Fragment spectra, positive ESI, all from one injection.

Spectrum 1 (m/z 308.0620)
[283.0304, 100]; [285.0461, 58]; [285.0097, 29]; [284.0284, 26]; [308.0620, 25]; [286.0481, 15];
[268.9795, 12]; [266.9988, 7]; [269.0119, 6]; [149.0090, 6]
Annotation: Reads as metal adduct ion. Retention time: 15.9 min.

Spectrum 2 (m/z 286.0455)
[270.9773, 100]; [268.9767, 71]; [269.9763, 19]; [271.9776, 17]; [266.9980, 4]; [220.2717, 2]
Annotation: Reads as inorganic or metal-containing ion. Retention time: 15.9 min.

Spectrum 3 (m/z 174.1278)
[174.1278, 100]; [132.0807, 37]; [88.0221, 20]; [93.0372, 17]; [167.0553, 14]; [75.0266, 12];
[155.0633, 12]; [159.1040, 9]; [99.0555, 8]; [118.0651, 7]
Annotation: Composition C12H16N+; not identified further. This scan alone may not settle the call. Retention time: 15.9 min.

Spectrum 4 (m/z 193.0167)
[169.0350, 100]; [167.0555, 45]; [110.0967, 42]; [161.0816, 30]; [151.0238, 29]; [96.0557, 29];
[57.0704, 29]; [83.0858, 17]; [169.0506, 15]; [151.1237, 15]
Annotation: Reads as magnesium adduct ion (MgC8H9O2S+). This scan alone may not settle the call. Retention time: 15.9 min.

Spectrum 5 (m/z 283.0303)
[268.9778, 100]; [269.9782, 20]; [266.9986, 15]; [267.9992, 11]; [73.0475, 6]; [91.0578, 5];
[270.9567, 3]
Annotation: Reads as inorganic or metal-containing ion. Retention time: 15.9 min.

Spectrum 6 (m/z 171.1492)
[89.0715, 100] [C3H9N2O+ (C6H10 lost)]; [72.0450, 88] [C3H6NO+ (C6H13N lost)]; [171.1492, 81] [C9H19N2O+ precursor]; [83.0861, 28] [C6H11+ (C3H8N2O lost)]; [91.0579, 24]; [73.0475, 21];
[130.0684, 12]; [97.0763, 11] [C5H9N2+ (C4H10O lost)]; [92.0499, 8] [C6H6N+ (C3H13NO lost)]; [55.0550, 8] [C4H7+]
Annotation: [M+H]+ of C9H18N2O; a weak lead is 3-Cyclohexyl-1,1-dimethylurea, CN(C)C(=O)NC1CCCCC1 or something close to it. Retention time: 15.9 min.
Chance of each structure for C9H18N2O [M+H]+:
- 3-Cyclohexyl-1,1-dimethylurea, CN(C)C(=O)NC1CCCCC1 (37%)
- other (63%)

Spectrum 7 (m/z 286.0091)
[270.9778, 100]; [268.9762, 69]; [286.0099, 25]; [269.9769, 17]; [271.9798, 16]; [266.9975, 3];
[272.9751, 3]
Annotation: Reads as inorganic or metal-containing ion. Retention time: 15.9 min.

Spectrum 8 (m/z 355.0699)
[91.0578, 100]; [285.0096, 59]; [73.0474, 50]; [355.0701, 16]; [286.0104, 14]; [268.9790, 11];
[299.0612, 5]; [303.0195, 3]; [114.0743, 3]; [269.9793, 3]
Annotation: Reads as siloxane background ion. Retention time: 15.9 min.

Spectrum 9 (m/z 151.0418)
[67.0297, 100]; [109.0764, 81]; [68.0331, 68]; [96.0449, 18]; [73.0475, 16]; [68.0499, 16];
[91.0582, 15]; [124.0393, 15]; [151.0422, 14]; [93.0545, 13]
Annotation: Small ions: 93.0545 C3H9O3+. No formula scored well. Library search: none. Retention time: 15.9 min.

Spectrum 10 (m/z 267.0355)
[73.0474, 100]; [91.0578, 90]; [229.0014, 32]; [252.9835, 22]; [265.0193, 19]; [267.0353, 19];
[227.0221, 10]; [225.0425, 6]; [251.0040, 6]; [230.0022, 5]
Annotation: Reads as metal adduct ion. This scan alone may not settle the call. Retention time: 15.9 min.

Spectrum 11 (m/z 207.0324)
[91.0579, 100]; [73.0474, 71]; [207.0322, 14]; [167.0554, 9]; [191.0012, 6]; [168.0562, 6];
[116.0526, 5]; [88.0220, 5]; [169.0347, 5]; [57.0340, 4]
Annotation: Reads as metal adduct ion. Retention time: 15.9 min.

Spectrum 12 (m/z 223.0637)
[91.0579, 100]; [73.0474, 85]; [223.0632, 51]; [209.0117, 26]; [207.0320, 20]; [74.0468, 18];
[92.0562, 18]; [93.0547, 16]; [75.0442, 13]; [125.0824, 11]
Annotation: Reads as siloxane background ion. This scan alone may not settle the call. Retention time: 15.9 min.

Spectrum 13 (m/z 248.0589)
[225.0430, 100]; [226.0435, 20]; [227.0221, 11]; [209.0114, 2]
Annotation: Reads as siloxane background ion. Retention time: 15.9 min.

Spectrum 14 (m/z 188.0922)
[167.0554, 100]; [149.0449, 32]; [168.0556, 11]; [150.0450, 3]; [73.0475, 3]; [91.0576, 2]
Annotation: Reads as siloxane background ion. Retention time: 15.9 min.

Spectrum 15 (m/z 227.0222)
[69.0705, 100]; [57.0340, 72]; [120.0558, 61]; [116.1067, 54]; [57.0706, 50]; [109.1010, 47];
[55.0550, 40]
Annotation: Reads as siloxane background ion. This scan alone may not settle the call. Retention time: 15.9 min.

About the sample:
Acquired on: Q Exactive HF
Preparation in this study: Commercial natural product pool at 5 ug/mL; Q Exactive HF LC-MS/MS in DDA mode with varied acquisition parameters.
Sample metadata: dose: 5 ug/mL; material: commercial natural products pool; method: DDA, isolation window setting 3
Data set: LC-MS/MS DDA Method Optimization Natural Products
